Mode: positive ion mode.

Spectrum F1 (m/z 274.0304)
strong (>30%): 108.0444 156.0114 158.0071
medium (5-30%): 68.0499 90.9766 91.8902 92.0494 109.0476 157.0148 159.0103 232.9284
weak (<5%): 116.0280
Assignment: Small ions: 108.0444 C6H6NO+, 92.0494 C6H6N+, 68.0499 C4H6N+. No confident formula. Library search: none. tR 152 s.

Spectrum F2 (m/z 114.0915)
strong (>30%): 72.0810 [C4H10N+ loss of C2H2O] 114.0914 [C6H12NO+ (precursor)]
medium (5-30%): 55.0547 [C4H7+ loss of C2H5NO] 56.0499 [C3H6N+ loss of C3H6O] 58.0655 [C3H8N+ loss of C3H4O] 69.0450 70.0654 [C4H8N+ loss of C2H4O] 71.0293 73.0762 74.0966 83.0604 86.0601 [C4H8NO+ loss of C2H4] 90.0008 96.0808 [C6H10N+ loss of H2O] 98.0963
weak (<5%): 62.0242
Assignment: C6H12NO+; most likely C6H11NO as [M+H]+. No structure assigned. Estimated probability 0.78. tR 404 s.
Candidates for C6H11NO [M+H]+, with the chance of each: Caprolactam, OC1=NCCCCC1 47%; 3-iminohexan-2-one, CCCC(=N)C(C)=O 6%; something else 47%

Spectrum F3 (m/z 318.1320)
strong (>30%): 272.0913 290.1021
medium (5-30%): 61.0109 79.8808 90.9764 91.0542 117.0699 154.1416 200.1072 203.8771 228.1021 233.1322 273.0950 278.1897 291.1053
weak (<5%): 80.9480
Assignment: Losses from the precursor: C2H6O to 272.0913. Small ions: 117.0699 C9H9+, 91.0542 C7H7+. No confident formula. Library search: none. tR 227 s.

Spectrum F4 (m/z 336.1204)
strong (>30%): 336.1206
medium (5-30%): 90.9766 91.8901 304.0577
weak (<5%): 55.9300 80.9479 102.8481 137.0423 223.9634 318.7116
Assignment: Composition C18H19NNaO4+; not identified further. Another ion of the same compound would help confirm this. tR 282 s.

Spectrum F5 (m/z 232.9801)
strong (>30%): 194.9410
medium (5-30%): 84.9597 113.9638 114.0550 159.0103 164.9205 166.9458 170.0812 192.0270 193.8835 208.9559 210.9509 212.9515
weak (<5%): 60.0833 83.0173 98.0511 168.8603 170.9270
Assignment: Likely inorganic or metal-containing ion. Estimated probability 0.80. tR 25 s.

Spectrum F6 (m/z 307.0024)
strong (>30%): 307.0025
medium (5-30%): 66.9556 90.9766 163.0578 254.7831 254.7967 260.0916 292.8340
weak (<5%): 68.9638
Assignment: Composition C10H9ClN4NaO2S+; not identified further. Another ion of the same compound would help confirm this. tR 169 s.

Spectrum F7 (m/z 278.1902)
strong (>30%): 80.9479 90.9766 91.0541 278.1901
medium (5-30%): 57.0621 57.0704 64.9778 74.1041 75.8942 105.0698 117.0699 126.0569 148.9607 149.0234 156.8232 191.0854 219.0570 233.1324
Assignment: Composition C20H24N+; not identified further. Some main peaks are unassigned, so the spectrum may be mixed. tR 259 s.

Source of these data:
Acquired on: Q Exactive
Sample metadata: run type: pooled QC
Dataset: Mice GI lumen contents
